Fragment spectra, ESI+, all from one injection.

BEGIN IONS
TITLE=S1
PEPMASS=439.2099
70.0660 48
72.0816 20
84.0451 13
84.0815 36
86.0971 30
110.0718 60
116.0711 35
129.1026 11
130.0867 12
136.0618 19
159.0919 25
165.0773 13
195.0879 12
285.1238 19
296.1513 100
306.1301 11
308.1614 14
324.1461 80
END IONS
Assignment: [M+H]+ of C22H26N6O4; probably NC(Cc1cnc[nH]1)C(=O)NC(Cc1c[nH]c2ccccc12)C(=O)N1CCCC1C(=O)O or a near isomer. Class: Carboxylic acids and derivatives. Retention 8.3 min.
Ranked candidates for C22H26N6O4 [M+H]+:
  NC(Cc1cnc[nH]1)C(=O)NC(Cc1c[nH]c2ccccc12)C(=O)N1CCCC1C(=O)O: 0.75
  NC(Cc1c[nH]c2ccccc12)C(=O)NC(Cc1cnc[nH]1)C(=O)N1CCCC1C(=O)O: 0.05
  other: 0.20
Peak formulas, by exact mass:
  70.0660 = C4H8N+
  72.0816 = C4H10N+
  84.0451 = C4H6NO+
  84.0815 = C5H10N+
  86.0971 = C5H12N+
  110.0718 = C5H8N3+
  116.0711 = C5H10NO2+
  129.1026 = C6H13N2O+
  130.0867 = C6H12NO2+
  159.0919 = C10H11N2+
  165.0773 = C7H9N4O+
  195.0879 = C8H11N4O2+
  285.1238 = C16H17N2O3+
  296.1513 = C16H18N5O+
  308.1614 = C15H22N3O4+
  324.1461 = C17H18N5O2+

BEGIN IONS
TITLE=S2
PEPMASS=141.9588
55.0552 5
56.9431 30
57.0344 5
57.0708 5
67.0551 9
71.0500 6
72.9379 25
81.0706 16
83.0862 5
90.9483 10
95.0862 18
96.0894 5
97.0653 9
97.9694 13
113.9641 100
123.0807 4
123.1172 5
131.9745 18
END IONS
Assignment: Probably not a sample metabolite as such: iron adduct ion, FeC3H4NO2+. Retention 8.3 min.

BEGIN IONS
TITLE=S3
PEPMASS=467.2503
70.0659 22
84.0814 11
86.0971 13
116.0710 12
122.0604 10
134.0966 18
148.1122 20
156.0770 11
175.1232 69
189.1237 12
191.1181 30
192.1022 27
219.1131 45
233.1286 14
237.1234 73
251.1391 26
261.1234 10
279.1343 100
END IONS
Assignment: Ion formula probably C22H35N4O7+. Retention 8.3 min.
Peak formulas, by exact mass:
  70.0659 = C4H8N+
  84.0814 = C5H10N+
  86.0971 = C5H12N+
  116.0710 = C5H10NO2+
  122.0604 = C7H8NO+
  134.0966 = C9H12N+
  148.1122 = C10H14N+
  156.0770 = C6H10N3O2+
  175.1232 = C11H15N2+
  189.1237 = C8H17N2O3+
  191.1181 = C11H15N2O+
  192.1022 = C11H14NO2+
  219.1131 = C12H15N2O2+
  233.1286 = C13H17N2O2+
  237.1234 = C12H17N2O3+
  251.1391 = C13H19N2O3+
  261.1234 = C14H17N2O3+
  279.1343 = C14H19N2O4+

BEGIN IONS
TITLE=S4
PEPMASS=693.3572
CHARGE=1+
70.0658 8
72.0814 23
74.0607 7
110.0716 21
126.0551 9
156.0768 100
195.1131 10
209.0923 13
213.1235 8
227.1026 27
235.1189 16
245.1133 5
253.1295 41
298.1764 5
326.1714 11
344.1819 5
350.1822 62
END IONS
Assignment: Ion formula probably C31H49N8O10+. Retention 8.3 min.
Peak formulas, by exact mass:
  70.0658 = C4H8N+
  72.0814 = C4H10N+
  74.0607 = C3H8NO+
  110.0716 = C5H8N3+
  126.0551 = C6H8NO2+
  156.0768 = C6H10N3O2+
  195.1131 = C10H15N2O2+
  209.0923 = C10H13N2O3+
  213.1235 = C10H17N2O3+
  227.1026 = C10H15N2O4+
  245.1133 = C10H17N2O5+
  298.1764 = C14H24N3O4+
  326.1714 = C15H24N3O5+
  344.1819 = C15H26N3O6+

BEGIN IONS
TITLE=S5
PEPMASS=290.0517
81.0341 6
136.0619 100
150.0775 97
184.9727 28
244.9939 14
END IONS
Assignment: Formula candidates: C10H12NO9+ (score 0.47, explains 87%). Losses from the precursor: C2H7N to 244.9939. Low-mass fragments fit 81.0341 C5H5O+. Retention 8.3 min.

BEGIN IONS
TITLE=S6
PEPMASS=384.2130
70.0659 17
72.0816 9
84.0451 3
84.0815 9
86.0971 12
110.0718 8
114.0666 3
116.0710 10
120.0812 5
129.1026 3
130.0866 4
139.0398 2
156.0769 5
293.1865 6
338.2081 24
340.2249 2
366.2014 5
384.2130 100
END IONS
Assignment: Tentatively CCCNC(=O)C1OC1C(=O)NC(C(=O)N1CCCC1C(=O)O)C(C)CC or a related isomer (C18H29N3O6, [M+H]+). Retention 8.3 min.
Ranked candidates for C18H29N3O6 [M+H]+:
  CCCNC(=O)C1OC1C(=O)NC(C(=O)N1CCCC1C(=O)O)C(C)CC: 0.16
  other: 0.84
Peak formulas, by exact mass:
  70.0659 = C4H8N+
  72.0816 = C4H10N+
  84.0451 = C4H6NO+
  84.0815 = C5H10N+
  86.0971 = C5H12N+
  110.0718 = C5H8N3+
  114.0666 = C4H8N3O+
  116.0710 = C5H10NO2+
  120.0812 = C8H10N+
  129.1026 = C6H13N2O+
  130.0866 = C6H12NO2+
  139.0398 = C7H7O3+
  156.0769 = C6H10N3O2+
  293.1865 = C16H25N2O3+
  338.2081 = C17H28N3O4+
  340.2249 = C17H30N3O4+
  384.2130 = C18H30N3O6+ precursor

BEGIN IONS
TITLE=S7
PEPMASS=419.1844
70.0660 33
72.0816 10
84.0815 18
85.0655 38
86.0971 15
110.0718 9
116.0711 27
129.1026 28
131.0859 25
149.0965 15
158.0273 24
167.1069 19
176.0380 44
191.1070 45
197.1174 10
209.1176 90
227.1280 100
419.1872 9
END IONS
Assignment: Formula candidates: C18H31N2O7S+ (score 0.65, explains 97%). If right, neutral C18H30N2O7S, [M+H]+. If C18H31N2O7S+: main product ions: 227.1280 C12H19O4+, 209.1176 C12H17O3+, 197.1174 C11H17O3+, 191.1070 C12H15O2+, 176.0380 C6H10NO3S+, 167.1069 C10H15O2+, 158.0273 C6H8NO2S+, 149.0965 C10H13O+, 131.0859 C10H11+, 129.1026 C6H13N2O+, 116.0711 C5H10NO2+, 86.0971 C5H12N+, 85.0655 C5H9O+, 84.0815 C5H10N+, 72.0816 C4H10N+, 70.0660 C4H8N+. Retention 8.3 min.

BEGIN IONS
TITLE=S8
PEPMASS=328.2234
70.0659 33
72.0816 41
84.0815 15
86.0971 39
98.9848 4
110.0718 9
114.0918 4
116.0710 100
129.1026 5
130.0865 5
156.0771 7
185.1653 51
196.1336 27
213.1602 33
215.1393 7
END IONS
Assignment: Tentatively Leu-Val-Pro, CC(C)CC(N)C(=O)NC(C(=O)N1CCCC1C(=O)O)C(C)C or a related isomer (C16H29N3O4, [M+H]+). Class: Carboxylic acids and derivatives. Retention 8.3 min.
Ranked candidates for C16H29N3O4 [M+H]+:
  Ile-Val-Pro, CCC(C)C(N)C(=O)NC(C(=O)N1CCCC1C(=O)O)C(C)C: 0.10
  Val-Ile-Pro, CCC(C)C(NC(=O)C(N)C(C)C)C(=O)N1CCCC1C(=O)O: 0.08
  Leu-Val-Pro, CC(C)CC(N)C(=O)NC(C(=O)N1CCCC1C(=O)O)C(C)C: 0.06
  Val-Leu-Pro, CC(C)CC(NC(=O)C(N)C(C)C)C(=O)N1CCCC1C(=O)O: 0.04
  other: 0.72
Peak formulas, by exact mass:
  70.0659 = C4H8N+
  72.0816 = C4H10N+
  84.0815 = C5H10N+
  86.0971 = C5H12N+
  110.0718 = C5H8N3+
  114.0918 = C6H12NO+
  116.0710 = C5H10NO2+
  129.1026 = C6H13N2O+
  130.0865 = C6H12NO2+
  156.0771 = C6H10N3O2+
  185.1653 = C10H21N2O+
  196.1336 = C11H18NO2+
  213.1602 = C11H21N2O2+
  215.1393 = C10H19N2O3+

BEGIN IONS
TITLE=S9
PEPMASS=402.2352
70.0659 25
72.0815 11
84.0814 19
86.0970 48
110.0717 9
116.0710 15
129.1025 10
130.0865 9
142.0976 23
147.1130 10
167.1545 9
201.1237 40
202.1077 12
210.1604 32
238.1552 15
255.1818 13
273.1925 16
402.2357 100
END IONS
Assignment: Formula candidates: C17H32N5O6+ (score 0.13, explains 100%). Losses from the precursor: C5H7NO3 to 273.1925. Low-mass fragments fit 167.1545 C10H19N2+, 147.1130 C6H15N2O2+, 142.0976 C6H12N3O+, 116.0710 C5H10NO2+, 110.0717 C5H8N3+, 86.0970 C5H12N+, 84.0814 C5H10N+, 72.0815 C4H10N+, 70.0659 C4H8N+. Commonly read as 110.0717 (histidine immonium), 86.0970 (leucine or isoleucine immonium), 84.0814 (lysine or pipecolate immonium), though other structures fit. Retention 8.3 min.

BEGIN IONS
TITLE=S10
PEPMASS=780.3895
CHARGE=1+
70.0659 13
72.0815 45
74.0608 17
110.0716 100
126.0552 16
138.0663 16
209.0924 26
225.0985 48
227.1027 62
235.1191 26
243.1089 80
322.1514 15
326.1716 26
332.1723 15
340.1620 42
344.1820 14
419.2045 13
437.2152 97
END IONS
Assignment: Ion formula probably C34H54N9O12+. Retention 8.3 min.
Ranked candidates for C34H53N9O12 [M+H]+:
  CC(=O)NC(C(=O)NC(C(=O)NC(C(=O)N1CCCC1C(=O)N1CCCC1C(=O)NC(Cc1cnc[nH]1)C(=O)NC(CO)C(=O)O)C(C)C)C(C)O)C(C)O (in silico): 0.16
  other: 0.84
Peak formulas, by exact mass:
  70.0659 = C4H8N+
  72.0815 = C4H10N+
  74.0608 = C3H8NO+
  110.0716 = C5H8N3+
  126.0552 = C6H8NO2+
  138.0663 = C6H8N3O+
  209.0924 = C10H13N2O3+
  227.1027 = C10H15N2O4+
  326.1716 = C15H24N3O5+

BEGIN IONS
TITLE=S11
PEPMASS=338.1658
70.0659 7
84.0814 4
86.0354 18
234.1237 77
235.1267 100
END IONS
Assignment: Low-mass fragments fit 70.0659 C4H8N+. Retention 8.3 min.

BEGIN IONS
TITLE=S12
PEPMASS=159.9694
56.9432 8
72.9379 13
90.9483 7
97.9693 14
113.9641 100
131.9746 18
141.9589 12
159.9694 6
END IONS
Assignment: Reads as inorganic or metal-containing ion. Retention 8.4 min.

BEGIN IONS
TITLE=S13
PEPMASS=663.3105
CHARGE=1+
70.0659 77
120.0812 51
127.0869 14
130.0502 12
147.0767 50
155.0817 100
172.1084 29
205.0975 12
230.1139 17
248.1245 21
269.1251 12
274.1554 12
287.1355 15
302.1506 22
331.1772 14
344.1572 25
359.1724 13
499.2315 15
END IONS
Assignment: Ion C29H43N8O10+, likely [M+H]+ of C29H42N8O10; structure open. Class: Polypeptides. Retention 8.4 min.
Peak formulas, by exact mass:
  70.0659 = C4H8N+
  120.0812 = C8H10N+
  127.0869 = C6H11N2O+
  130.0502 = C5H8NO3+
  147.0767 = C5H11N2O3+
  155.0817 = C7H11N2O2+
  172.1084 = C7H14N3O2+
  205.0975 = C11H13N2O2+
  230.1139 = C9H16N3O4+
  248.1245 = C9H18N3O5+
  274.1554 = C15H20N3O2+
  302.1506 = C16H20N3O3+

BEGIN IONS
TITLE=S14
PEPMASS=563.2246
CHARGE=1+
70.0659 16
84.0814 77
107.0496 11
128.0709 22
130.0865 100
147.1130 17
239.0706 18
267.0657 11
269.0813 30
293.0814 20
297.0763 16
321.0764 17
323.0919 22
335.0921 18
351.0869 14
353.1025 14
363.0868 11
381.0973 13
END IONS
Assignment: Ion C27H35N2O11+, likely [M+H]+ of C27H34N2O11; structure open. Retention 8.4 min.
Peak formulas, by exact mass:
  70.0659 = C4H8N+
  84.0814 = C5H10N+
  107.0496 = C7H7O+
  128.0709 = C6H10NO2+
  130.0865 = C6H12NO2+
  147.1130 = C6H15N2O2+
  239.0706 = C15H11O3+
  267.0657 = C16H11O4+
  269.0813 = C16H13O4+
  293.0814 = C18H13O4+
  297.0763 = C17H13O5+
  323.0919 = C19H15O5+
  353.1025 = C20H17O6+

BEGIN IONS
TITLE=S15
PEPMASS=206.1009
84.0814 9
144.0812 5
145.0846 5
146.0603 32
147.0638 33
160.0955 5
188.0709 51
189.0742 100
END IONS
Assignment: Losses from the precursor: NH3 to 189.0742. Retention 8.4 min.

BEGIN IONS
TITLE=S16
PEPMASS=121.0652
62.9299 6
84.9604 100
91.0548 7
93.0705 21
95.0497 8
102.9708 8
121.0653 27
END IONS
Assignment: Ion formula probably C8H9O+. The call may need more than this one scan. Some main peaks are unassigned, so the spectrum may be mixed. Retention 8.4 min.

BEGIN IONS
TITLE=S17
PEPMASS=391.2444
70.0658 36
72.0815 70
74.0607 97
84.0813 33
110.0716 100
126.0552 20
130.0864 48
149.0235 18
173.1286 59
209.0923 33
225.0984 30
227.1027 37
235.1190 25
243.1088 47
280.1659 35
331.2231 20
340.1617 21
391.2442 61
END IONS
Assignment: Losses from the precursor: C2H4O2 to 331.2231. Low-mass fragments fit 110.0716 C5H8N3+, 84.0813 C5H10N+, 74.0607 C3H8NO+, 72.0815 C4H10N+, 70.0658 C4H8N+. Commonly read as 110.0716 (histidine immonium), 84.0813 (lysine or pipecolate immonium), 70.0658 (proline immonium), though other structures fit. Retention 8.4 min.

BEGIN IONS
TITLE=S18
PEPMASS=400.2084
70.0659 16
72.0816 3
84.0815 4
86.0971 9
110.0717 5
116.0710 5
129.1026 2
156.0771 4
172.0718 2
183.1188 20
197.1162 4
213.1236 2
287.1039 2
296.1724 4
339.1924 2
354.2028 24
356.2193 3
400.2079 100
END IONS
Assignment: Losses from the precursor: CO2 to 356.2193, CH2O2 to 354.2028. Low-mass fragments fit 172.0718 C6H10N3O3+, 156.0771 C6H10N3O2+, 116.0710 C5H10NO2+, 86.0971 C5H12N+, 84.0815 C5H10N+, 72.0816 C4H10N+, 70.0659 C4H8N+. Commonly read as 86.0971 (leucine or isoleucine immonium), 70.0659 (proline immonium), though other structures fit. Retention 8.4 min.

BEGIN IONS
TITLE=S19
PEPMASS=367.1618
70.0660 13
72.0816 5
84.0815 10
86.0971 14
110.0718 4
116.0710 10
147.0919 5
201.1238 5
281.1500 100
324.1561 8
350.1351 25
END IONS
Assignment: Ion formula probably C16H23N4O6+. Retention 8.4 min.
Peak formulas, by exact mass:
  70.0660 = C4H8N+
  72.0816 = C4H10N+
  84.0815 = C5H10N+
  86.0971 = C5H12N+
  110.0718 = C5H8N3+
  116.0710 = C5H10NO2+
  147.0919 = C9H11N2+
  201.1238 = C9H17N2O3+
  281.1500 = C14H21N2O4+
  324.1561 = C15H22N3O5+
  350.1351 = C16H20N3O6+

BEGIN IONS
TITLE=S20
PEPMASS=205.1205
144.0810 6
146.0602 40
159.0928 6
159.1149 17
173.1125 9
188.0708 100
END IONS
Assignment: The ion is C9H13N6+. Possibly formed in the source. Some main peaks are unassigned, so the spectrum may be mixed. Retention 8.4 min.

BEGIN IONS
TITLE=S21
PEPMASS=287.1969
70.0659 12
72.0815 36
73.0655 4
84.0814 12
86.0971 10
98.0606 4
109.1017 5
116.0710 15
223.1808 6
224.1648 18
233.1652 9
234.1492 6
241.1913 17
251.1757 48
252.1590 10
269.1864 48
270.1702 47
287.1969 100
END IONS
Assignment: Tentatively the lipid FA 10:2;O3 amide of putrescine (C14H26N2O4, [M+H]+). Retention 8.4 min.
Peak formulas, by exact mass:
  70.0659 = C4H8N+
  72.0815 = C4H10N+
  73.0655 = C4H9O+
  84.0814 = C5H10N+
  86.0971 = C5H12N+
  98.0606 = C5H8NO+
  109.1017 = C8H13+
  116.0710 = C5H10NO2+
  223.1808 = C13H23N2O+
  224.1648 = C13H22NO2+
  233.1652 = C14H21N2O+
  234.1492 = C14H20NO2+
  241.1913 = C13H25N2O2+
  251.1757 = C14H23N2O2+
  269.1864 = C14H25N2O3+
  270.1702 = C14H24NO4+
  287.1969 = C14H27N2O4+ precursor

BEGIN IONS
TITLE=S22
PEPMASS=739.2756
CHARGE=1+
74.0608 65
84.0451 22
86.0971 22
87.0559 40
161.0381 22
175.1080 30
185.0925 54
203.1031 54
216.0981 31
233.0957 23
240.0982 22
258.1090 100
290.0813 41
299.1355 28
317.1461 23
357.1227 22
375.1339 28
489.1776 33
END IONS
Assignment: Ion C27H47N8O12S2+, likely [M+H]+ of C27H46N8O12S2; structure open. Retention 8.4 min.
Peak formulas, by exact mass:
  74.0608 = C3H8NO+
  84.0451 = C4H6NO+
  86.0971 = C5H12N+
  87.0559 = C3H7N2O+
  161.0381 = C5H9N2O2S+
  175.1080 = C7H15N2O3+
  203.1031 = C8H15N2O4+
  216.0981 = C8H14N3O4+
  240.0982 = C10H14N3O4+

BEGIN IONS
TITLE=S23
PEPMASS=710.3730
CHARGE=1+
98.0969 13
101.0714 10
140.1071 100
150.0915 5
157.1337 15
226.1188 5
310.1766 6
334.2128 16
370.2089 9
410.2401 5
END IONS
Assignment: Low-mass fragments fit 101.0714 C4H9N2O+, 98.0969 C6H12N+. Retention 8.4 min.

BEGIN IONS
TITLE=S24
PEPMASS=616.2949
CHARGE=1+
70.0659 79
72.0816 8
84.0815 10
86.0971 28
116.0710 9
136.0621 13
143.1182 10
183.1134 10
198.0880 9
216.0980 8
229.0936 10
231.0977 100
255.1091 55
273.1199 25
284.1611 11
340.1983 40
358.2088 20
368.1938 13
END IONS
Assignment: Low-mass fragments fit 116.0710 C5H10NO2+, 86.0971 C5H12N+, 84.0815 C5H10N+, 72.0816 C4H10N+, 70.0659 C4H8N+. Commonly read as 86.0971 (leucine or isoleucine immonium), 70.0659 (proline immonium), though other structures fit. Retention 8.4 min.

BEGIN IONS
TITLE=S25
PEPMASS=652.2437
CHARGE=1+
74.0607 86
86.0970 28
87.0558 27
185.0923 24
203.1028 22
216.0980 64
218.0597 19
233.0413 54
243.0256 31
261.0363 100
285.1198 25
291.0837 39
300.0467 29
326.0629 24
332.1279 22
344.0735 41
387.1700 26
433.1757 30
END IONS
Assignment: Low-mass fragments fit 87.0558 C3H7N2O+, 86.0970 C5H12N+, 74.0607 C3H8NO+. Retention 8.4 min.

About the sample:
Source given for the study: C57BL/6
Instrument: Q-Exactive
Study design: Fecal samples of C57BL/6 mice exposed to cadmium or arsenic in drinking water for two weeks, with controls.
Run details: method: nanoLC Q-Exactive positive DDA
Dataset: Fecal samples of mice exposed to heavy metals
